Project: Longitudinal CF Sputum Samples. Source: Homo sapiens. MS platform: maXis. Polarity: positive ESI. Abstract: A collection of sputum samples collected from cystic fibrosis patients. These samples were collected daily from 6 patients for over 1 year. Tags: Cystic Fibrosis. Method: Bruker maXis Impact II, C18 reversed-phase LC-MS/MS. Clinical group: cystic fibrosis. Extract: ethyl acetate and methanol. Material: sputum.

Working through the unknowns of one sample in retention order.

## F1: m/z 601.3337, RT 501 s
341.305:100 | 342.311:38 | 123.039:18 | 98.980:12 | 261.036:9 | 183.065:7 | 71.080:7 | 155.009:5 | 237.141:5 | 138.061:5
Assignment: A weak lead: LPI 18:0, C27H53O12P, [M+H]+. This ion alone may not settle the call. Estimated probability 0.54.

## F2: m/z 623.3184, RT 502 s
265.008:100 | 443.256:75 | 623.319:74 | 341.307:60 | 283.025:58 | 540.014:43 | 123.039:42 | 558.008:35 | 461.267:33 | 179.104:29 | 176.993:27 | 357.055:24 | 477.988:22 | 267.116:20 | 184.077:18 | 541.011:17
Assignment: Best ion formula, uncertain: C27H53NaO12P+. A better scan would help confirm this.

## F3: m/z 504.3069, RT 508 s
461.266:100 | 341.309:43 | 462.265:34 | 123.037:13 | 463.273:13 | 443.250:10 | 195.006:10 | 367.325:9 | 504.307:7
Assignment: The ion is C23H48NNaO7P+. A better scan would help confirm this.

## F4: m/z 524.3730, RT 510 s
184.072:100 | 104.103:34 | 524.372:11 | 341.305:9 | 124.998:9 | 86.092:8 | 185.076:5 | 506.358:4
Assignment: The ion is C26H55NO7P+. A better scan would help confirm this. Estimated probability 0.98.

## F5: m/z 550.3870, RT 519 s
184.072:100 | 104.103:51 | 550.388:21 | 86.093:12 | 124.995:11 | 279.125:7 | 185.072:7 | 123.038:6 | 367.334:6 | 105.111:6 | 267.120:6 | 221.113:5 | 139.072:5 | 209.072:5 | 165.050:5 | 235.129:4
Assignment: Best ion formula, uncertain: C28H57NO7P+. A better scan would help confirm this.

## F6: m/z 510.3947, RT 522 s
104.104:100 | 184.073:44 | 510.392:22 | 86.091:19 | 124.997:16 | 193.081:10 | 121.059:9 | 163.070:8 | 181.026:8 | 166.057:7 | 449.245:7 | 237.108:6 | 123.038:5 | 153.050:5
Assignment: The ion is C26H57NO6P+. Much of the strong signal is not assigned to this ion.

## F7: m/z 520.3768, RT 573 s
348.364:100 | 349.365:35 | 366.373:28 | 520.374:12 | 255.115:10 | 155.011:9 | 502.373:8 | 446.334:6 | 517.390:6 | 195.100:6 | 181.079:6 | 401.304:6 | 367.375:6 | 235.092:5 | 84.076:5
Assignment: Assigned ions: 366.373 C24H48NO+, 348.364 C24H46N+, 255.115 C13H20O3P+, 155.011 C3H8O5P+. Likely the lipid LPE O-22:2 (C27H54NO6P, [M+H]+). Estimated probability 0.86.

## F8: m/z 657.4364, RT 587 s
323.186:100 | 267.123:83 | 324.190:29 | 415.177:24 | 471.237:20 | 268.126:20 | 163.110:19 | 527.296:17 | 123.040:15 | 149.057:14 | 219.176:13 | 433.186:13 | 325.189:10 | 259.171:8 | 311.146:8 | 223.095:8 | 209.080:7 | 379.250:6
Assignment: C39H61O8+; most likely C39H60O8 as [M+H]+. No structure assigned. A better scan would help confirm this. Estimated probability 0.74.
Possible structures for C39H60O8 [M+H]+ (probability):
CC(C)(C)c1cc(CCC(=O)OCC(CO)(CO)COC(=O)CCc2cc(C(C)(C)C)c(O)c(C(C)(C)C)c2)cc(C(C)(C)C)c1O 0.28
CC(C)(C)c1cc(CCC(=O)OCC(C)(COC(=O)CCc2cc(C(C)(C)C)c(O)c(C(C)(C)C)c2)C(O)O)cc(C(C)(C)C)c1O 0.04
something else 0.68

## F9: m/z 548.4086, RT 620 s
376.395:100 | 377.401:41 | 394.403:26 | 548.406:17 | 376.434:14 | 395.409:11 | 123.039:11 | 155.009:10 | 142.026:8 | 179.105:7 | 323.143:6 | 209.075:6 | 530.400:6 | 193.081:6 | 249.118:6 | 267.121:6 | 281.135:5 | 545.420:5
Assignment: A weak lead: LPE O-24:2, C29H58NO6P, [M+H]+. A better scan would help confirm this. Estimated probability 0.68.

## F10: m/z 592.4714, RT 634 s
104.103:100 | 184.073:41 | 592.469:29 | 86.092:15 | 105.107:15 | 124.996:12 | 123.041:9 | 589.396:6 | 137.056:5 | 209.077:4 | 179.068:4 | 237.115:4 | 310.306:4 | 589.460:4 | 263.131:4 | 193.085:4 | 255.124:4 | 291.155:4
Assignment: The ion is C32H67NO6P+. A better scan would help confirm this. Much of the strong signal is not assigned to this ion.

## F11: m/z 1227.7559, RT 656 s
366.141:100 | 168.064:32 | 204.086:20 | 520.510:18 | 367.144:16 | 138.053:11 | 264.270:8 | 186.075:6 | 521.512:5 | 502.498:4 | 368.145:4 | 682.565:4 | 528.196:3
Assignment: Fragments: 502.498 C34H64NO+, 264.270 C18H34N+. Tentatively CCCCCCCCCCCCCC=CC(O)C(COC1OC(CO)C(OC2OC(CO)C(OC3OC(CO)C(O)C(O)C3NC(C)=O)C(OC3OC(CO)C(O)C(O)C3O)C2O)C(O)C1O)NC(=O)CCCCCCCCCCCCCCC or a related isomer (C60H110N2O23, [M+H]+). Estimated probability 0.52.

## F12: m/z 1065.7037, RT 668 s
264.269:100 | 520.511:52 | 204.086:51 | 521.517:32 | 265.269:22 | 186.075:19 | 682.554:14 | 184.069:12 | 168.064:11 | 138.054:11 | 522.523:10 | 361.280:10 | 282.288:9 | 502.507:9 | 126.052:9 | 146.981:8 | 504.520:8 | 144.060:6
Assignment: Best ion formula, uncertain: C54H101N2O18+. The call may need more than this one scan.

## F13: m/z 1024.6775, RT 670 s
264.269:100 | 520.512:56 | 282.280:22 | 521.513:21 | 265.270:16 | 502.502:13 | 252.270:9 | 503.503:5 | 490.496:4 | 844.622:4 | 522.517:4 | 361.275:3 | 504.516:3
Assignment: Tentatively iGb3Cer d18:1/16:0, CCCCCCCCCCCCCC=CC(O)C(COC1OC(CO)C(OC2OC(CO)C(O)C(OC3OC(CO)C(O)C(O)C3O)C2O)C(O)C1O)NC(=O)CCCCCCCCCCCCCCC or a related isomer (C52H97NO18, [M+H]+). A better scan would help confirm this. Estimated probability 0.52.
Possible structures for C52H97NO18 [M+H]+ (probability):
CCCCCCCCCCCCCC=CC(O)C(COC1OC(CO)C(OC2OC(CO)C(OC3OC(CO)C(O)C(O)C3O)C(O)C2O)C(O)C1O)NC(=O)CCCCCCCCCCCCCCC 0.18
iGb3Cer d18:1/16:0, CCCCCCCCCCCCCC=CC(O)C(COC1OC(CO)C(OC2OC(CO)C(O)C(OC3OC(CO)C(O)C(O)C3O)C2O)C(O)C1O)NC(=O)CCCCCCCCCCCCCCC 0.09
CCCCCCCCCCCCCC=CC(O)C(COC1OC(COC2OC(COC3OC(CO)C(O)C(O)C3O)C(O)C(O)C2O)C(O)C(O)C1O)NC(=O)CCCCCCCCCCCCCCC 0.06
something else 0.67

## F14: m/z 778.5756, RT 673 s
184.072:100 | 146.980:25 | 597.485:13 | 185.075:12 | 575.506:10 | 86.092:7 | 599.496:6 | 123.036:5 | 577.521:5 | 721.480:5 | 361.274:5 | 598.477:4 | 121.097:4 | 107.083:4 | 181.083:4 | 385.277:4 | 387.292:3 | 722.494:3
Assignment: Fragment formulas: 597.485 C32H70O7P+, 361.274 C23H37O3+. Best ion formula, uncertain: C45H81NO7P+.

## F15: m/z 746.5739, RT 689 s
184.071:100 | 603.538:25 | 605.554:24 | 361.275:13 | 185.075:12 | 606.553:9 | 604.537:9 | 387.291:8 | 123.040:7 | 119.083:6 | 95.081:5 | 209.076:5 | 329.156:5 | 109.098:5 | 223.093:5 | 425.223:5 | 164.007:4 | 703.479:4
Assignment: Mass differences fit C2H8NO4P to 605.554. Best ion formula, uncertain: C41H81NO8P+.

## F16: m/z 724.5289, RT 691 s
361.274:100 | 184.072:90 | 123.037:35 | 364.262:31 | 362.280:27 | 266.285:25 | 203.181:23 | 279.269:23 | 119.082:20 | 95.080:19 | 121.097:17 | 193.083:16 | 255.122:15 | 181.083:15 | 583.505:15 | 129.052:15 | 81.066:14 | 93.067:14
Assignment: The ion is C41H75NO7P+.

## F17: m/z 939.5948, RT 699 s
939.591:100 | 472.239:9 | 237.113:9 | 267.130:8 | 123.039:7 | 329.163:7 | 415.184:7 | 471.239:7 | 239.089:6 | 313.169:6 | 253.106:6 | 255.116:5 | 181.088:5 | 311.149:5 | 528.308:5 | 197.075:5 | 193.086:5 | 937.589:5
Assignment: Best ion formula, uncertain: C49H89NaO13P+. A better scan would help confirm this. Estimated probability 0.71.

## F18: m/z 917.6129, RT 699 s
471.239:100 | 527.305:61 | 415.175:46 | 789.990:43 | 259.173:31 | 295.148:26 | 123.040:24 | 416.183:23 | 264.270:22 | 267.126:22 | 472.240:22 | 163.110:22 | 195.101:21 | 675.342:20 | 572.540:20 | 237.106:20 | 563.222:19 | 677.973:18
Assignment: Best ion formula, uncertain: C56H85O10+. A better scan would help confirm this.

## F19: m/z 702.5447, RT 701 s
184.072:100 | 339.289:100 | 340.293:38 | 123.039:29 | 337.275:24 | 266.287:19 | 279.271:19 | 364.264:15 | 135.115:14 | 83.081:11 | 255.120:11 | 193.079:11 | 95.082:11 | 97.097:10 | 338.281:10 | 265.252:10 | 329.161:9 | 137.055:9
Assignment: The ion is C39H77NO7P+. A better scan would help confirm this.

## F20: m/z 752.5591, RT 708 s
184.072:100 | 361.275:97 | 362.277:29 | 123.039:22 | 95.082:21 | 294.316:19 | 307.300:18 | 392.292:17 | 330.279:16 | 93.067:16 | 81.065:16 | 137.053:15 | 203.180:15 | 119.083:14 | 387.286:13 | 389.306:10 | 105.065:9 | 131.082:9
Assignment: The ion is C43H79NO7P+.

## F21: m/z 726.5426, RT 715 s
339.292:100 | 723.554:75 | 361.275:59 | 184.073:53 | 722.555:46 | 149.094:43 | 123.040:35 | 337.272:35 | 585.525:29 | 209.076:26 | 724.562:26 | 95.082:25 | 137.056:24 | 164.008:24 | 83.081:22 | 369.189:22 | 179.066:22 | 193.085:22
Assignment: Best ion formula, uncertain: C41H77NO7P+. A better scan would help confirm this.

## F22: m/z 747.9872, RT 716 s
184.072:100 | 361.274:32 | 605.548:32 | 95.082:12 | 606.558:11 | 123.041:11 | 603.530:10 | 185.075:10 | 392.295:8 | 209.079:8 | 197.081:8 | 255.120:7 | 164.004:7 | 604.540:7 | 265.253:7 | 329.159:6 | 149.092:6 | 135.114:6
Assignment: By mass alone: 149.092 C5H13N2O3+.

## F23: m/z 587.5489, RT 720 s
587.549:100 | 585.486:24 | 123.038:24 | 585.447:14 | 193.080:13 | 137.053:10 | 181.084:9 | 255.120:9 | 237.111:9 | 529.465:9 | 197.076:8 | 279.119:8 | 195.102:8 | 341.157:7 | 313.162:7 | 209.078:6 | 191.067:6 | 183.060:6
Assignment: Best ion formula, uncertain: C36H72N2NaO2+. This ion alone may not settle the call.

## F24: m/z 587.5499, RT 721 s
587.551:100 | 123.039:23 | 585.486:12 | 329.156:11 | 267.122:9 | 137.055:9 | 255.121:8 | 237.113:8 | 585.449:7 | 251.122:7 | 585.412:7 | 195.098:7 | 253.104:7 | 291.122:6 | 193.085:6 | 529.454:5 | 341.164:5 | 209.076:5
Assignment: Best ion formula, uncertain: C36H72N2NaO2+. This ion alone may not settle the call.

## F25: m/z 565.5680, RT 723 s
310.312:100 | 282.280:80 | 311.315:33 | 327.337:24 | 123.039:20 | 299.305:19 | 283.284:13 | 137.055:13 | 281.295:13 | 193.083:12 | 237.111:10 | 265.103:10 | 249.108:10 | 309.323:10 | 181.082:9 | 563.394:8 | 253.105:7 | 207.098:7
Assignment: C36H73N2O2+; most likely C36H72N2O2 as [M+H]+. No structure assigned. A better scan would help confirm this. Estimated probability 0.71.
Possible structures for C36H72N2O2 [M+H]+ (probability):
N-[2-(hexadecanoylamino)ethyl]octadecanamide, CCCCCCCCCCCCCCCCCC(=O)NCCNC(=O)CCCCCCCCCCCCCCC 0.17
N-[4-(hexadecanoylamino)butyl]hexadecanamide, CCCCCCCCCCCCCCCC(=O)NCCCCNC(=O)CCCCCCCCCCCCCCC 0.07
something else 0.76
